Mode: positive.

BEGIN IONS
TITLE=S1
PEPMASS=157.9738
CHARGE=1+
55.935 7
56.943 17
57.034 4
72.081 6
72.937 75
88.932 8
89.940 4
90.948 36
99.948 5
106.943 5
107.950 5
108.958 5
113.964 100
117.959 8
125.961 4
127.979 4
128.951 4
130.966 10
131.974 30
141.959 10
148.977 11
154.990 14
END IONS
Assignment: Likely inorganic or metal-containing ion. tR 12 s.

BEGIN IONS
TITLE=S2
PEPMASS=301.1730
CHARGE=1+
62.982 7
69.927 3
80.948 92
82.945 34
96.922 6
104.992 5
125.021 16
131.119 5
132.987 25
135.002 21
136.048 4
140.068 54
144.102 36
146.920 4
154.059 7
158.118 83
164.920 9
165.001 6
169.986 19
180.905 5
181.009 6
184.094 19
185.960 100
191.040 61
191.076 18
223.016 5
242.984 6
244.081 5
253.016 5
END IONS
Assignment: Ion formula probably C12H26N2NaO5+. Another ion of the same compound would help confirm this. Some main peaks are unassigned, so the spectrum may be mixed. tR 17 s.

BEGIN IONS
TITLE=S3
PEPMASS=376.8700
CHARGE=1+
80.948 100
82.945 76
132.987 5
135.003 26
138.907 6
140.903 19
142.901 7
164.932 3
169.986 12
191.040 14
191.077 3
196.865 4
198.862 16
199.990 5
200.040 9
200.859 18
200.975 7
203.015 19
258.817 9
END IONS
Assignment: Likely inorganic or metal-containing ion. tR 17 s.

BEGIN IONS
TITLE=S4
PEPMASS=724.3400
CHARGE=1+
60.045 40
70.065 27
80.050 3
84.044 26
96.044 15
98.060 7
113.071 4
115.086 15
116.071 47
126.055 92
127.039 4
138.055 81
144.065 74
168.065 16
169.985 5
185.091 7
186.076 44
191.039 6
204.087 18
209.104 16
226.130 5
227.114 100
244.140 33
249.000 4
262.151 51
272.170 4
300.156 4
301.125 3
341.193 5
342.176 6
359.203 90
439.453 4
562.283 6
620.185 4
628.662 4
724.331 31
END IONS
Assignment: Small ions: 144.065 C6H10NO3+, 138.055 C7H8NO2+, 126.055 C6H8NO2+, 116.071 C5H10NO2+, 115.086 C5H11N2O+, 98.060 C5H8NO+, 96.044 C5H6NO+, 84.044 C4H6NO+, 70.065 C4H8N+, 60.045 C2H6NO+. Possible markers: 84.044 (glutamate or glutamine fragment), 70.065 (proline immonium). tR 19 s.

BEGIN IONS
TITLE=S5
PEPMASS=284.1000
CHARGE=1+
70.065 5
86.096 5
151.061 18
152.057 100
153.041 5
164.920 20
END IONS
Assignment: Small ions: 151.061 C6H7N4O+, 70.065 C4H8N+. tR 25 s.

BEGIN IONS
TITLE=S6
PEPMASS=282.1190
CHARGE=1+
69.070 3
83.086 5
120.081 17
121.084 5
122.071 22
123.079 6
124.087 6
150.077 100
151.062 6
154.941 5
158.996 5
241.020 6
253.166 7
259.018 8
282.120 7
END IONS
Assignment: Ion formula probably C11H16N5O4+. Likely class: Purine nucleosides. tR 29 s.
Fragment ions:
282.120 = precursor
151.062 = C6H7N4O+
150.077 = C6H8N5+
124.087 = C6H10N3+
122.071 = C6H8N3+
120.081 = C8H10N+
83.086 = C6H11+

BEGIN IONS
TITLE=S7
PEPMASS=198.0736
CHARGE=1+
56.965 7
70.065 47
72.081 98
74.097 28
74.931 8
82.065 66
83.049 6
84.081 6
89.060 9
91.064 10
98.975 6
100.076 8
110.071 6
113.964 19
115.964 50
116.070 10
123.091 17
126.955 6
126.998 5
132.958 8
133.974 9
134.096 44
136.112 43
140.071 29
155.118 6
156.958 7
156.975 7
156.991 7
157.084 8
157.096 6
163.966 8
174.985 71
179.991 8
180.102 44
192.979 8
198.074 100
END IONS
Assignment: Ion formula C7H13NNaO4+; adduct and structure open. Another ion of the same compound would help confirm this. tR 32 s.

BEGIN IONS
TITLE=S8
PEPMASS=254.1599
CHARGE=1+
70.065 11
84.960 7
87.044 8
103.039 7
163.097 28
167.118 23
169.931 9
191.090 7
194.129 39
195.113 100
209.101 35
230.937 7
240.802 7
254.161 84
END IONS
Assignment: Ion formula probably C11H20N5O2+. This scan alone may not settle the call. tR 32 s.
Fragment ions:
254.161 = precursor
195.113 = C10H15N2O2+ (loss of CH5N3)
194.129 = C10H16N3O+ (loss of CH4N2O)
167.118 = C9H15N2O+ (loss of C2H5N3O)
87.044 = C4H7O2+
70.065 = C4H8N+
Ranked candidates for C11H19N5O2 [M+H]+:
Verpacamide A, NC(N)=NCCCC1NC(=O)C2CCCN2C1=O 0.37
something else 0.63

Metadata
Organism or sample type: Mus musculus
Acquired on: Q Exactive
Method: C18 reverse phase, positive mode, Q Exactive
Material: serum
Extract: methanol-water (4:1)
Health: healthy
Strain: C57BL/6N
Treatment: control (no sleep deprivation)
Data set: ONR Primary - plasma
